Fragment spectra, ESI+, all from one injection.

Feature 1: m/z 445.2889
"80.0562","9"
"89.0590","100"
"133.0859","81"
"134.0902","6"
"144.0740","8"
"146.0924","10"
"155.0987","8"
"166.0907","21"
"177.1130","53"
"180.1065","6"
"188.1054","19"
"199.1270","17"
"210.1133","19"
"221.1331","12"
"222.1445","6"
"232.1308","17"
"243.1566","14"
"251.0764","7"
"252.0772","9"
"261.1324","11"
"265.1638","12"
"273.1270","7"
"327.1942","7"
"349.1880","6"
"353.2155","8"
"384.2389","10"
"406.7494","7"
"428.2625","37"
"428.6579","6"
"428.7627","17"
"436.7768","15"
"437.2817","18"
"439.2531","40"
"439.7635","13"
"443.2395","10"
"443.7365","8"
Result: Mass differences fit NH3 to 428.2625. Small ions: 133.0859 C6H13O3+, 89.0590 C4H9O2+. Observed at 3.3 min.

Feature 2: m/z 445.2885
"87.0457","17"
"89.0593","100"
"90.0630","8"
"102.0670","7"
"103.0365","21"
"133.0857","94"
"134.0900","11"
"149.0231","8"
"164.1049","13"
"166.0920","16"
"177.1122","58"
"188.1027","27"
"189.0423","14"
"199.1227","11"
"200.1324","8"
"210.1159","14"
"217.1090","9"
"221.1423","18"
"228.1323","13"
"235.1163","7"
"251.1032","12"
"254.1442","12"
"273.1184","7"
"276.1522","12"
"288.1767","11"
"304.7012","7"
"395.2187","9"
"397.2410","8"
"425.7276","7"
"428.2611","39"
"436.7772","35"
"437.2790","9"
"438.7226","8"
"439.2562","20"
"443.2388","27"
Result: Mass differences fit NH3 to 428.2611. Small ions: 89.0593 C4H9O2+. Observed at 3.3 min.

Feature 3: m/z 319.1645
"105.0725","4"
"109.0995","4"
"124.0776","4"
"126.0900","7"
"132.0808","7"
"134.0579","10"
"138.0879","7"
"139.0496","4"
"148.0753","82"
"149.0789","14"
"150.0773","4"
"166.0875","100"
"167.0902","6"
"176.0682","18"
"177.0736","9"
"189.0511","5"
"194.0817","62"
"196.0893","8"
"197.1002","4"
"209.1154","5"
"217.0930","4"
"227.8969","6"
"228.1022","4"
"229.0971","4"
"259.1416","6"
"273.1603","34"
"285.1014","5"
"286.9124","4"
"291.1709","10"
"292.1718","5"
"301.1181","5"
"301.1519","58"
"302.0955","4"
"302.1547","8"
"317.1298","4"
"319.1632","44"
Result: Ion formula C17H23N2O4+; adduct and structure open. This scan alone may not settle the call. Observed at 3.3 min.

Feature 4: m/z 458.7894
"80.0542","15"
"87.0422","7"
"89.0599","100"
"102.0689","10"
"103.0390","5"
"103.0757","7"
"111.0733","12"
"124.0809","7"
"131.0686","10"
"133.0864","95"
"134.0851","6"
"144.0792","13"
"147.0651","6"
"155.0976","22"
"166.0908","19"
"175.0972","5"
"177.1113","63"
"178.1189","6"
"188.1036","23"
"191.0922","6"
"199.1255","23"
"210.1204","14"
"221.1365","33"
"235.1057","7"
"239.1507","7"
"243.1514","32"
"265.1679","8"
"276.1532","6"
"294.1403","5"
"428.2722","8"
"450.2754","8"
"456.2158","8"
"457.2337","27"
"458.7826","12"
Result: Small ions: 133.0864 C6H13O3+, 103.0757 C5H11O2+, 103.0390 C4H7O3+, 89.0599 C4H9O2+. Observed at 3.4 min.

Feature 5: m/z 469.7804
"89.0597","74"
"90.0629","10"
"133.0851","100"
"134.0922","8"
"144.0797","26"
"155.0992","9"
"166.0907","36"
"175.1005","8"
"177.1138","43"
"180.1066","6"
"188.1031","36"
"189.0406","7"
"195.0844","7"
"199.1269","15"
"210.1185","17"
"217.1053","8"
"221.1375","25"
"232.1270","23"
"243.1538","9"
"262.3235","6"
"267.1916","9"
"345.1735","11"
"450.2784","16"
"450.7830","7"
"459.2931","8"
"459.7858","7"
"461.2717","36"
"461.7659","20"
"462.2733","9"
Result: Small ions: 144.0797 C10H10N+, 89.0597 C4H9O2+. Observed at 3.4 min.

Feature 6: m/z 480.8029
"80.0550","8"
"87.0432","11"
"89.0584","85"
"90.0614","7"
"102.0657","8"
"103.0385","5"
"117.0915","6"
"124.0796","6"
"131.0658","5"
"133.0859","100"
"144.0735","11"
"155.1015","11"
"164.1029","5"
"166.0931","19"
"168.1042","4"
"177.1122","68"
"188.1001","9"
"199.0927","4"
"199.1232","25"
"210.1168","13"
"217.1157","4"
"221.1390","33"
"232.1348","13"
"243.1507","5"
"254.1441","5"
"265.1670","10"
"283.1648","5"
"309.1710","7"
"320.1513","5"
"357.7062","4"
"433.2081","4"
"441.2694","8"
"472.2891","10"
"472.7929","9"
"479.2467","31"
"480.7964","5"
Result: Small ions: 133.0859 C6H13O3+, 117.0915 C6H13O2+, 103.0385 C4H7O3+, 102.0657 C3H8N3O+, 87.0432 C4H7O2+. Observed at 3.4 min.

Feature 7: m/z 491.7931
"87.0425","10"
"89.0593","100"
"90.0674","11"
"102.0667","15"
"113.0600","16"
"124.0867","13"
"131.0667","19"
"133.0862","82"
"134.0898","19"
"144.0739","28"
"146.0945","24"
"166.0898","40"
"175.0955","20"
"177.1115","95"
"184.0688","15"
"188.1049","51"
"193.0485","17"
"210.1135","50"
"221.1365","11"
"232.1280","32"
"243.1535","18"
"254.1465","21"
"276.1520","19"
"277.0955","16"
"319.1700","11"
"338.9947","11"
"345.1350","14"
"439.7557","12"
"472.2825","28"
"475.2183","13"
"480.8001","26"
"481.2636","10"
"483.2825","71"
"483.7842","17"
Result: Small ions: 133.0862 C6H13O3+, 113.0600 C6H9O2+, 89.0593 C4H9O2+. Observed at 3.4 min.

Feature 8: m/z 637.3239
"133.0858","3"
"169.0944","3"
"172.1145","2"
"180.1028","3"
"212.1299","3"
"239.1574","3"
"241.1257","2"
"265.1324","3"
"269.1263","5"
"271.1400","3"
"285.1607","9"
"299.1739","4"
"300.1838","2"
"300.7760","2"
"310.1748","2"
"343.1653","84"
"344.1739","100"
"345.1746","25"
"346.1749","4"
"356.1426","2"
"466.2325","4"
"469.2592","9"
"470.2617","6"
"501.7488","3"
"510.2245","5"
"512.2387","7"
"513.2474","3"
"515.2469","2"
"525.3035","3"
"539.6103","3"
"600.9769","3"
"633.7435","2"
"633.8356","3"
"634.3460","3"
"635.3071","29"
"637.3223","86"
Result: Best ion formula, uncertain: C34H45N4O8+. Another ion of the same compound would help confirm this. (p = 0.75). Observed at 3.4 min.
Peak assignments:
- 269.1263: C16H17N2O2+
- 285.1607: C17H21N2O2+
- 299.1739: C18H23N2O2+
- 343.1653: C19H23N2O4+
- 344.1739: C22H22N3O+
- 637.3223: C34H45N4O8+ precursor

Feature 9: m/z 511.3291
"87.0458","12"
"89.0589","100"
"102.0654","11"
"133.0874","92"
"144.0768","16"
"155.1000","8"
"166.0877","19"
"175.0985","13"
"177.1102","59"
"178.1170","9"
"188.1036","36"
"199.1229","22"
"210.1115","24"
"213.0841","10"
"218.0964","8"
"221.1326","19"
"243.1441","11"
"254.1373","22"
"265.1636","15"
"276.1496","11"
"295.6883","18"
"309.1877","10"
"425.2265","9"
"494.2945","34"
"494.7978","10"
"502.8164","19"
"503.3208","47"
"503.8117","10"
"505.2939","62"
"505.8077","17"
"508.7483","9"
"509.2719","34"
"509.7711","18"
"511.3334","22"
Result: Best ion formula, uncertain: C28H47O8+. This scan alone may not settle the call. Some main peaks are unassigned, so the spectrum may be mixed. Observed at 3.4 min.

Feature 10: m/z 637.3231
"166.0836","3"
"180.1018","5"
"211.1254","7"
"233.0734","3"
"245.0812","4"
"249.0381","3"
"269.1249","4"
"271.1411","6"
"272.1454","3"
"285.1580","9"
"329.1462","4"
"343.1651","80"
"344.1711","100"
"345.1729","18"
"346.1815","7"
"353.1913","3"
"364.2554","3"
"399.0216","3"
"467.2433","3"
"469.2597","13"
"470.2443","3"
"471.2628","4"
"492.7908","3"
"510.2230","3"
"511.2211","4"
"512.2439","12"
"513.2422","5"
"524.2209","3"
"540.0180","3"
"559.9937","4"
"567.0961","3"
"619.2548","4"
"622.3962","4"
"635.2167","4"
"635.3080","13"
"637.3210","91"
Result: Best ion formula, uncertain: C34H45N4O8+. Another ion of the same compound would help confirm this. (p = 0.60). Observed at 3.4 min.
Peak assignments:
- 180.1018: C10H14NO2+
- 269.1249: C11H17N4O4+
- 285.1580: C17H21N2O2+
- 343.1651: C19H23N2O4+
- 344.1711: C16H26NO7+
- 346.1815: C23H24NO2+
- 511.2211: C31H31N2O5+
- 512.2439: C32H34NO5+
- 637.3210: C34H45N4O8+ precursor

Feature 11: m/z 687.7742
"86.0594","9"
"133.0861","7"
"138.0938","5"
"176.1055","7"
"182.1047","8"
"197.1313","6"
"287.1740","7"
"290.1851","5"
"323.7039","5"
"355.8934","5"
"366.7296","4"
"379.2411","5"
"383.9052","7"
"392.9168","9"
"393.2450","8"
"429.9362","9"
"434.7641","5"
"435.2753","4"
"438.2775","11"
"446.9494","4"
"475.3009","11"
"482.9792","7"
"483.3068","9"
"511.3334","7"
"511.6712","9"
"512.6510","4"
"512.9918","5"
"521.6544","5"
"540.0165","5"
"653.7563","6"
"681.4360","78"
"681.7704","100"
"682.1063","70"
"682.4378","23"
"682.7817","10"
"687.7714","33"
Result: Small ions: 133.0861 C6H13O3+, 86.0594 C4H8NO+. Observed at 3.4 min.

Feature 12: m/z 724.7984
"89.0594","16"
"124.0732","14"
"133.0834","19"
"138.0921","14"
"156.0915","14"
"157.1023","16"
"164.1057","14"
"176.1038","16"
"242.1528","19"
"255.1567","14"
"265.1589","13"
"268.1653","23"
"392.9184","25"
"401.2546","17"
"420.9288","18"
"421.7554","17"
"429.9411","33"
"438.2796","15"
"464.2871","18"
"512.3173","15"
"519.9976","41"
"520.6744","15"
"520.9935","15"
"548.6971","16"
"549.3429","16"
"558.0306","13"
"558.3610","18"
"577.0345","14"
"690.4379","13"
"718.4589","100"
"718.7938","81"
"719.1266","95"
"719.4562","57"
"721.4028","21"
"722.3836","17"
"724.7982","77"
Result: Small ions: 138.0921 C8H12NO+, 89.0594 C4H9O2+. Observed at 3.5 min.

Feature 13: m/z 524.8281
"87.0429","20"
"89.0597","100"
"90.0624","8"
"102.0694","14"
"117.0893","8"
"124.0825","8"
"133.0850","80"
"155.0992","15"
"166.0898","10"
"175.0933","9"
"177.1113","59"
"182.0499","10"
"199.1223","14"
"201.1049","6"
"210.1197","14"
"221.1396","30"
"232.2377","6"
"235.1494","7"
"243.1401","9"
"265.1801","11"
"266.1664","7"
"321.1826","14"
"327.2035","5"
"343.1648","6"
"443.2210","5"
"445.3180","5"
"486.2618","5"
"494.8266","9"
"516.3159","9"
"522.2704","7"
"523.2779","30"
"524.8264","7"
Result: Small ions: 89.0597 C4H9O2+, 87.0429 C4H7O2+. Observed at 3.5 min.

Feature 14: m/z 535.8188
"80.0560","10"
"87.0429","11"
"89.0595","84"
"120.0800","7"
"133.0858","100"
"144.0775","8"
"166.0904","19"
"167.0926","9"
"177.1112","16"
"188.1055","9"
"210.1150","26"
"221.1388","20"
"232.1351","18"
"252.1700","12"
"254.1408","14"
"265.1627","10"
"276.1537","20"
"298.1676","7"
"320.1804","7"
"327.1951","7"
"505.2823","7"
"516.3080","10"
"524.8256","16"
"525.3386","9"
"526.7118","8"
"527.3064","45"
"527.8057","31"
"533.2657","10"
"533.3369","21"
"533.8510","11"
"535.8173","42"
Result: Small ions: 120.0800 C8H10N+, 89.0595 C4H9O2+, 87.0429 C4H7O2+. Observed at 3.5 min.

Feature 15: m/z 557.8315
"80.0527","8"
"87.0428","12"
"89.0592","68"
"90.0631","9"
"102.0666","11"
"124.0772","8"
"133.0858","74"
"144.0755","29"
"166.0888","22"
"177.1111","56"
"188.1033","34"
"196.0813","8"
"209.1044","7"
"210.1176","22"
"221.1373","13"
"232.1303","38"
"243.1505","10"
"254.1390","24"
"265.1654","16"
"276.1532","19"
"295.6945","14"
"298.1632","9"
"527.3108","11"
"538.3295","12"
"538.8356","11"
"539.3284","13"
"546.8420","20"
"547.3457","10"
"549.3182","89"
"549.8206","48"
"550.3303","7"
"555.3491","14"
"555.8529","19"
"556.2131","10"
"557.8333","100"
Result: Small ions: 144.0755 C5H10N3O2+, 89.0592 C4H9O2+, 87.0428 C4H7O2+. Observed at 3.5 min.

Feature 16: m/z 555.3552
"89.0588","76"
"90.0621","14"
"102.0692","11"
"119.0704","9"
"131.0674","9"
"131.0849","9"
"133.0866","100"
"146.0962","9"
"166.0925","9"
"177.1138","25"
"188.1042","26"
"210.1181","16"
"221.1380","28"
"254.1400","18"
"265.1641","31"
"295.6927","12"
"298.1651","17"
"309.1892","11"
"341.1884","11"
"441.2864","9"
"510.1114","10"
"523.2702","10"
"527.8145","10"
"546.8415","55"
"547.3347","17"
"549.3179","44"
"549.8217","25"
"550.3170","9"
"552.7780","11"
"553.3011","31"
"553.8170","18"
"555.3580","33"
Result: Best ion formula, uncertain: C30H51O9+. This scan alone may not settle the call. Observed at 3.5 min.

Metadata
Sample origin: Homo sapiens
Instrument: maXis
Preparation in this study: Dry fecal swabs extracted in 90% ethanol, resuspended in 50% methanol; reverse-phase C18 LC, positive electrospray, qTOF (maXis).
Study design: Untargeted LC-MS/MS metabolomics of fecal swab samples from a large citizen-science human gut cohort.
Clinical group: healthy
Material: feces
Extract: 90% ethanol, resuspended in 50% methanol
Study: AmericanGut3K dataset
Accession: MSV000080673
